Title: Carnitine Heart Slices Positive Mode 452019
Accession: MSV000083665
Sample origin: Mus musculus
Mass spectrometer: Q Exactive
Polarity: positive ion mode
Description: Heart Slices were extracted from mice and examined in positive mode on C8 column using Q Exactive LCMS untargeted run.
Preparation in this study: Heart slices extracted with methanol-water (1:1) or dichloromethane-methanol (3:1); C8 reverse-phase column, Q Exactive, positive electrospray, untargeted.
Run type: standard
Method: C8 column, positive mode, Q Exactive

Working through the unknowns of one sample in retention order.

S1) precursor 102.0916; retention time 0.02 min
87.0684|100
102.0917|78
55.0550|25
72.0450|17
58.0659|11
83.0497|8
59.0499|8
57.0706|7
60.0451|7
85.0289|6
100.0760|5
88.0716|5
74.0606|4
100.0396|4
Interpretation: Tentative composition C5H12NO+. Estimated probability 0.80.
Fragment ions: 55.0550 = C4H7+ | 57.0706 = C4H9+ | 58.0659 = C3H8N+ | 59.0499 = C3H7O+ | 60.0451 = C2H6NO+ | 72.0450 = C3H6NO+ | 74.0606 = C3H8NO+ | 102.0917 = C5H12NO+ (precursor)

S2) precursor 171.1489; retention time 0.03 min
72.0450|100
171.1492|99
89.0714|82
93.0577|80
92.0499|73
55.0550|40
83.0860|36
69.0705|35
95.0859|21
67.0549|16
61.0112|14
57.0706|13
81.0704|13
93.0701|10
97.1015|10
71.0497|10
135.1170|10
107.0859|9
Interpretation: Ion C9H19N2O+, likely [M+H]+ of C9H18N2O; structure open. Estimated probability 0.80.
Fragment ions: 55.0550 = C4H7+ | 57.0706 = C4H9+ | 67.0549 = C5H7+ | 69.0705 = C5H9+ | 71.0497 = C4H7O+ | 72.0450 = C3H6NO+ | 81.0704 = C6H9+ | 83.0860 = C6H11+ | 89.0714 = C3H9N2O+ | 92.0499 = C6H6N+ | 93.0577 = C6H7N+• | 93.0701 = C7H9+ | 95.0859 = C7H11+ | 97.1015 = C7H13+ | 107.0859 = C8H11+ | 171.1492 = C9H19N2O+ (precursor)
Ranked candidates for C9H18N2O [M+H]+: 3-Cyclohexyl-1,1-dimethylurea, CN(C)C(=O)NC1CCCCC1: 16% | other: 84%

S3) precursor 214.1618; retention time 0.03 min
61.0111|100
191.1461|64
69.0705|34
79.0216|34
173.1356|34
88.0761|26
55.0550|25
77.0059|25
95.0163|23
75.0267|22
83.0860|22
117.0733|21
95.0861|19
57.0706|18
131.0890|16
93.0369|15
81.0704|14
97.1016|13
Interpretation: Tentative composition C12H24NS+. This spectrum alone may not be enough to confirm it. Estimated probability 0.75.
Fragment ions: 55.0550 = C4H7+ | 57.0706 = C4H9+ | 61.0111 = C2H5S+ | 69.0705 = C5H9+ | 75.0267 = C3H7S+ | 81.0704 = C6H9+ | 83.0860 = C6H11+ | 95.0861 = C7H11+ | 97.1016 = C7H13+ | 117.0733 = C6H13S+ | 131.0890 = C7H15S+ | 173.1356 = C10H21S+

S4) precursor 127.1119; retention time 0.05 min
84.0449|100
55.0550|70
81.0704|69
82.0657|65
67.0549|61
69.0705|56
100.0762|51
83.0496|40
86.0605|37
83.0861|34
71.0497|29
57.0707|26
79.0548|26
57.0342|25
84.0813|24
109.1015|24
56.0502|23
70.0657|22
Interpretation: Mass differences fit H2O to 109.1015, C2H6O to 81.0704, C4H8 to 71.0497. Fragments with one fitting formula: 109.1015 C8H13+, 84.0813 C5H10N+, 83.0861 C6H11+, 83.0496 C5H7O+, 82.0657 C5H8N+, 81.0704 C6H9+, 71.0497 C4H7O+, 70.0657 C4H8N+. Commonly read as 84.0813 (lysine or pipecolate immonium), 70.0657 (proline immonium), though other structures fit.

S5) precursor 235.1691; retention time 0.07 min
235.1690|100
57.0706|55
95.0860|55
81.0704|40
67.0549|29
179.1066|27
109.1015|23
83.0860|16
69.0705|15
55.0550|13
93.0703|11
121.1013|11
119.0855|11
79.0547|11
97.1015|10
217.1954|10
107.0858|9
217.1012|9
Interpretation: Ion C15H23O2+, likely [M+H]+ of C15H22O2; structure open. Estimated probability 0.86.
Fragment ions: 55.0550 = C4H7+ | 57.0706 = C4H9+ | 67.0549 = C5H7+ | 69.0705 = C5H9+ | 79.0547 = C6H7+ | 81.0704 = C6H9+ | 83.0860 = C6H11+ | 93.0703 = C7H9+ | 95.0860 = C7H11+ | 97.1015 = C7H13+ | 107.0858 = C8H11+ | 109.1015 = C8H13+ | 119.0855 = C9H11+ | 121.1013 = C9H13+ | 179.1066 = C11H15O2+ | 235.1690 = C15H23O2+ (precursor)

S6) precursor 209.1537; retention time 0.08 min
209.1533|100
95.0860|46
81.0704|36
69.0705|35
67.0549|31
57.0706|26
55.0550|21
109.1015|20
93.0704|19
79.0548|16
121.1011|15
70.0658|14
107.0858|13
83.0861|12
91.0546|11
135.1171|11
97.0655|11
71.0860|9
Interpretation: Fragments with one fitting formula: 135.1171 C10H15+, 121.1011 C9H13+, 109.1015 C8H13+, 107.0858 C8H11+, 95.0860 C7H11+, 93.0704 C7H9+, 91.0546 C7H7+, 83.0861 C6H11+, 81.0704 C6H9+, 79.0548 C6H7+, 71.0860 C5H11+. Commonly read as 91.0546 (benzyl or tropylium), though other structures fit.

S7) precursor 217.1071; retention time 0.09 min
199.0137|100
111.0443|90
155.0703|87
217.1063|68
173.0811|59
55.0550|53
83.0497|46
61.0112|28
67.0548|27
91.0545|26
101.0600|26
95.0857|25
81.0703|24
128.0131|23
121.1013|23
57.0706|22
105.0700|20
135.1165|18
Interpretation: Composition C10H17O5+; not identified further. Estimated probability 0.93.
Fragment ions: 55.0550 = C4H7+ | 57.0706 = C4H9+ | 67.0548 = C5H7+ | 81.0703 = C6H9+ | 83.0497 = C5H7O+ | 91.0545 = C7H7+ | 95.0857 = C7H11+ | 101.0600 = C5H9O2+ | 105.0700 = C8H9+ | 111.0443 = C6H7O2+ | 121.1013 = C9H13+ | 155.0703 = C8H11O3+ | 173.0811 = C8H13O4+ | 217.1063 = C10H17O5+ (precursor)

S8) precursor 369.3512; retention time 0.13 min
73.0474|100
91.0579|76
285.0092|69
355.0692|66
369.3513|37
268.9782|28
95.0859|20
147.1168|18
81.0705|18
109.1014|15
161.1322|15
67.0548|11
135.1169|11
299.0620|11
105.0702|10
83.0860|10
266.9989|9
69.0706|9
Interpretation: Composition C27H45+; not identified further. Much of the strong signal is not assigned to this ion.

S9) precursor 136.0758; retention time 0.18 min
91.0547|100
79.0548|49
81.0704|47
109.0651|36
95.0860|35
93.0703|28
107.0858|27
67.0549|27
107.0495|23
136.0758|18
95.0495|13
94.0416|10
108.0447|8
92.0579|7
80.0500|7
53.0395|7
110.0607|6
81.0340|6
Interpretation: Composition C8H10NO+; not identified further. This scan alone may not settle the call. Estimated probability 0.97.
Fragment ions: 53.0395 = C4H5+ | 67.0549 = C5H7+ | 79.0548 = C6H7+ | 80.0500 = C5H6N+ | 81.0340 = C5H5O+ | 81.0704 = C6H9+ | 91.0547 = C7H7+ | 93.0703 = C7H9+ | 94.0416 = C6H6O+• | 95.0495 = C6H7O+ | 107.0495 = C7H7O+ | 108.0447 = C6H6NO+ | 109.0651 = C7H9O+ | 110.0607 = C6H8NO+ | 136.0758 = C8H10NO+ (precursor)

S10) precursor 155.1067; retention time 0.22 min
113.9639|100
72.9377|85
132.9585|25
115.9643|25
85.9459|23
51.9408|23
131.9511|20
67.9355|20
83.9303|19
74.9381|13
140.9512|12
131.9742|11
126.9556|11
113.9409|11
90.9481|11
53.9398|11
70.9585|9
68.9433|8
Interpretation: Composition C9H15O2+; not identified further. This scan alone may not settle the call. Much of the strong signal is not assigned to this ion.

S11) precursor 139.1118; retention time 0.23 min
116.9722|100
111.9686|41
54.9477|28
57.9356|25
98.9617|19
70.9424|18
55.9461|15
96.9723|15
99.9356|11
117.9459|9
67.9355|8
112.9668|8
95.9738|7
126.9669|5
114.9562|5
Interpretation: Reads as inorganic or metal-containing ion. Estimated probability 0.80.

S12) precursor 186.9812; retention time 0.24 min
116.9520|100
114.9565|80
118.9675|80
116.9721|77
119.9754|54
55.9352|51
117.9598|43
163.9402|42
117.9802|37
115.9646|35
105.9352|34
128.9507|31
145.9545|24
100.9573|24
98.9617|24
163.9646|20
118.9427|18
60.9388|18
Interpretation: Reads as inorganic or metal-containing ion. Estimated probability 0.80.

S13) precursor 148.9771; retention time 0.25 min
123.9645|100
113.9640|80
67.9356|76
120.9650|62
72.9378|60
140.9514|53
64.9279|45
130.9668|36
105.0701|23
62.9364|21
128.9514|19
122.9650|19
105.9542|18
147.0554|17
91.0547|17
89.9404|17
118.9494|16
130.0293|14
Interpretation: Reads as inorganic or metal-containing ion. Estimated probability 0.65.

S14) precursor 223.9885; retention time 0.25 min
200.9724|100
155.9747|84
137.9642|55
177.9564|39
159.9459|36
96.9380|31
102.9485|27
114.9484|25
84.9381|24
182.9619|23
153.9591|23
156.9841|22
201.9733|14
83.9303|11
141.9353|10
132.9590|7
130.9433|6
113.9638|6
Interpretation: Reads as inorganic or metal-containing ion. Estimated probability 0.80.

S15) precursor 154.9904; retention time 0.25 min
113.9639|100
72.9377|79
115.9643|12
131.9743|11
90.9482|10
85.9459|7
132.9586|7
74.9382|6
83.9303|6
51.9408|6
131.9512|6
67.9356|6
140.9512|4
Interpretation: Reads as inorganic or metal-containing ion. Estimated probability 0.80.

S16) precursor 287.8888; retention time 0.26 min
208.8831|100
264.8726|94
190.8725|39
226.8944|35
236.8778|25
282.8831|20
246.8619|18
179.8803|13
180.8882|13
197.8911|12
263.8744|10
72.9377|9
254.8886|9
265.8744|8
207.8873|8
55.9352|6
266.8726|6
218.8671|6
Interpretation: Reads as inorganic or metal-containing ion. Estimated probability 0.80.

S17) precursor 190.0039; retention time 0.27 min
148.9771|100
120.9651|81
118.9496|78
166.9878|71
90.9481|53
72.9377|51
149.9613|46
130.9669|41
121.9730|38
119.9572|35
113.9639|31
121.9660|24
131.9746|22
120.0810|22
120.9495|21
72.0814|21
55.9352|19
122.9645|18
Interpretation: Reads as inorganic or metal-containing ion. Estimated probability 0.65.

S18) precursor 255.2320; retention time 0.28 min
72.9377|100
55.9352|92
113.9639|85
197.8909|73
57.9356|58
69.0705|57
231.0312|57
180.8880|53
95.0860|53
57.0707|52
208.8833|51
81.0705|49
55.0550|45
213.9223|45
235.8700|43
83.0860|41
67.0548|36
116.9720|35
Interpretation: Fragments with one fitting formula: 95.0860 C7H11+, 83.0860 C6H11+, 81.0705 C6H9+.

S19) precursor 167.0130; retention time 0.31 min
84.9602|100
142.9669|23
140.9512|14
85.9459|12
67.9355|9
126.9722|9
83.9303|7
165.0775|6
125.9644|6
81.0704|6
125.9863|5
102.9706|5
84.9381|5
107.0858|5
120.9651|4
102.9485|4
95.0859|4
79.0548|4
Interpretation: Reads as inorganic or metal-containing ion. Estimated probability 0.80.

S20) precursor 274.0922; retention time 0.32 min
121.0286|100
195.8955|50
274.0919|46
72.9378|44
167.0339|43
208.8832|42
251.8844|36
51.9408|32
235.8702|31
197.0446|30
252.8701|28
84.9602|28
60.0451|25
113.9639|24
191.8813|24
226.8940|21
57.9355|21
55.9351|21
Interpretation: Composition C11H16NO7+; not identified further. Much of the strong signal is not assigned to this ion.

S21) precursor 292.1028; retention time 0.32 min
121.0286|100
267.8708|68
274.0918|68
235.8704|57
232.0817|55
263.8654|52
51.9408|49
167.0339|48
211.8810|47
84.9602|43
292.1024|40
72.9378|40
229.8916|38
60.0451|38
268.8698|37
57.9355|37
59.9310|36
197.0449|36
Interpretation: Composition C11H18NO8+; not identified further. Much of the strong signal is not assigned to this ion.

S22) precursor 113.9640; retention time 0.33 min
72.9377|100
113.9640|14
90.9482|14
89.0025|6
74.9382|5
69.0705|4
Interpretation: Reads as inorganic or metal-containing ion. Estimated probability 0.80.

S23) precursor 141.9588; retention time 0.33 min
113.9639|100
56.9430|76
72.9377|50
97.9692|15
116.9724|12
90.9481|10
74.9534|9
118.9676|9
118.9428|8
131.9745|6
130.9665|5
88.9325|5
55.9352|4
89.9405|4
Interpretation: Reads as inorganic or metal-containing ion. Estimated probability 0.80.

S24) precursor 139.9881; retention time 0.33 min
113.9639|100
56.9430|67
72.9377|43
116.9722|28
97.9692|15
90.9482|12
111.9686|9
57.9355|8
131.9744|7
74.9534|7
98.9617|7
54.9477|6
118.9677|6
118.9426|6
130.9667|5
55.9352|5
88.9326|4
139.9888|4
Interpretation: Reads as inorganic or metal-containing ion. Estimated probability 0.80.

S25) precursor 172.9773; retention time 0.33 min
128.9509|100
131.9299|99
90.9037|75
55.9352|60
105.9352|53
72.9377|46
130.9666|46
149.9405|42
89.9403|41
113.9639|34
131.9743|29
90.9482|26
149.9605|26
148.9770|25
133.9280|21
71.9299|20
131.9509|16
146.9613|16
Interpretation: Reads as inorganic or metal-containing ion. Estimated probability 0.80.
